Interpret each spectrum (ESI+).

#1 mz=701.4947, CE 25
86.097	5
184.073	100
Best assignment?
Composition C36H72NNaO8P+; not identified further. Class: Glycerophospholipids. The selected precursor is its M+1 isotope peak. The spectrum may be mixed. Retention time: 424 s.

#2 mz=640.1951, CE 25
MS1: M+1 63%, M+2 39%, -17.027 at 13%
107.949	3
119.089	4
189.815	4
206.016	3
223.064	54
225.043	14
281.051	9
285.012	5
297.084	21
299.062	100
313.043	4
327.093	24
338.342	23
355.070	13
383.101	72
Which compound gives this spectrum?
Likely siloxane background ion. Retention time: 424 s.

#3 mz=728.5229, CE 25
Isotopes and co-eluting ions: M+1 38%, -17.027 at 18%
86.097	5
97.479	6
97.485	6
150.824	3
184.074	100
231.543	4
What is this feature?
C40H75NO8P+; most likely C40H74NO8P as [M+H]+. No structure assigned. Class: Glycerophospholipids. Retention time: 420 s.
Peak assignments: 86.097 = C5H12N+; 184.074 = C5H15NO4P+

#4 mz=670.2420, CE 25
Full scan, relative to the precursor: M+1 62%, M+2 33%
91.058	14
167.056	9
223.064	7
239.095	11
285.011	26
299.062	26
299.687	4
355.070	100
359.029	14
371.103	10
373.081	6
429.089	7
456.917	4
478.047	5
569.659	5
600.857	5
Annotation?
Likely siloxane background ion. Retention time: 424 s.

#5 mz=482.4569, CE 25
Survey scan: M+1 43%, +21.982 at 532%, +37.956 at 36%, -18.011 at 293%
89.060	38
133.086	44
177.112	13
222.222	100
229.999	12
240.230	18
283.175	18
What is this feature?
Probably Cer 30:1;O2, C30H59NO3, as [M+H]+. Retention time: 426 s.
Peak assignments: 222.222 = C15H28N+

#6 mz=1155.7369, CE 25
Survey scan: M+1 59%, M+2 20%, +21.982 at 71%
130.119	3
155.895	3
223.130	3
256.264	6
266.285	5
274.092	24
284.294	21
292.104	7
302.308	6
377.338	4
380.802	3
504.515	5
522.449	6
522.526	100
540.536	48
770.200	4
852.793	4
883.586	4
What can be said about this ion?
Composition C57H107N2O21+; not identified further. Much of the strong signal is not assigned to this ion. Retention time: 426 s.

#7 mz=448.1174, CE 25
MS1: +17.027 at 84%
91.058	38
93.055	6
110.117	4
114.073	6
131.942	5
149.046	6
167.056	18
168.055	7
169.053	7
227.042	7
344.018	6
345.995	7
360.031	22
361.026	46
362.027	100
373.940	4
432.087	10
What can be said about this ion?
Likely metal adduct ion. Retention time: 421 s.

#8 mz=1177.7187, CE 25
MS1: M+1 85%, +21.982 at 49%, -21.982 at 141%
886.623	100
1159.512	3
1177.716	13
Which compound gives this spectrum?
Composition C57H106N2NaO21+; not identified further. Another ion of the same compound would help confirm this. Retention time: 426 s.

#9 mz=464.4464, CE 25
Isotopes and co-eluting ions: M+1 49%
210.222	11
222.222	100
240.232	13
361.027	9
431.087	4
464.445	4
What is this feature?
Tentatively the lipid Cer 30:1;O2 (C30H59NO3, [M+H-H2O]+). Retention time: 424 s.
Peak assignments: 210.222 = C14H28N+; 222.222 = C15H28N+; 464.445 = C30H58NO2+ (precursor)

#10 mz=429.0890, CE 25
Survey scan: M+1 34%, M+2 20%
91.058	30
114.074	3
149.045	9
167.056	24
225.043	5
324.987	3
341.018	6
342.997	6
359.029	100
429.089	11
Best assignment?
Likely siloxane background ion. Retention time: 421 s.

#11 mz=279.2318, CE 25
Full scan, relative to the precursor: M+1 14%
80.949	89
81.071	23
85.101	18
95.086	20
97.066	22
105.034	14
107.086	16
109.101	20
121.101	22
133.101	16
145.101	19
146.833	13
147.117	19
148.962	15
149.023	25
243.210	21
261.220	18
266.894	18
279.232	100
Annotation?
Composition C18H31O2+; not identified further. Retention time: 423 s.

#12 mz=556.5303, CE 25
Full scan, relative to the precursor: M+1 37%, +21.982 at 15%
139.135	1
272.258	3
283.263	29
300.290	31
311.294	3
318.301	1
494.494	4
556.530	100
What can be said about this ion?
Tentative composition C34H70NO4+. Retention time: 420 s.

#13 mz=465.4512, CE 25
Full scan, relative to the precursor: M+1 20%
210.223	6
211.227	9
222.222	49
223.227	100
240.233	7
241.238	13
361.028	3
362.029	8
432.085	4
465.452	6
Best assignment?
Tentative composition C30H58NO2+. The selected precursor is its M+1 isotope peak. Retention time: 423 s.

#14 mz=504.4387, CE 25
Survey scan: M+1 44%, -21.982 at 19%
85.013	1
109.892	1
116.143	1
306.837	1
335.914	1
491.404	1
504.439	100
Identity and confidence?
Composition C30H59NNaO3+; not identified further. Another ion of the same compound would help confirm this. Retention time: 425 s.

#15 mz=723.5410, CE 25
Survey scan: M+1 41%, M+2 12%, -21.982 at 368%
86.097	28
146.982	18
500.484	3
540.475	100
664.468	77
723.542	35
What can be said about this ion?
Composition C39H77N2NaO6P+; not identified further. Retention time: 422 s.
Peak assignments: 86.097 = C5H12N+; 146.982 = C2H5NaO4P+; 664.468 = C36H68NNaO6P+; 723.542 = C39H77N2NaO6P+ (precursor)

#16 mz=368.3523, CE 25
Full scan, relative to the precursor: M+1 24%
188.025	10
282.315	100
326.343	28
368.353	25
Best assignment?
Composition C23H46NO2+; not identified further. This scan alone may not settle the call. Retention time: 421 s.

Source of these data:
Instrument: Thermo Q Exactive Orbitrap
Run type: pooled QC
Method: positive ion mode
Sample: chromatography: Reversed phase; ACQUITY UPLC CSH C18 (150 x 2.1mm,1.7um); material: Renal cancer cells (RCC4)
Project: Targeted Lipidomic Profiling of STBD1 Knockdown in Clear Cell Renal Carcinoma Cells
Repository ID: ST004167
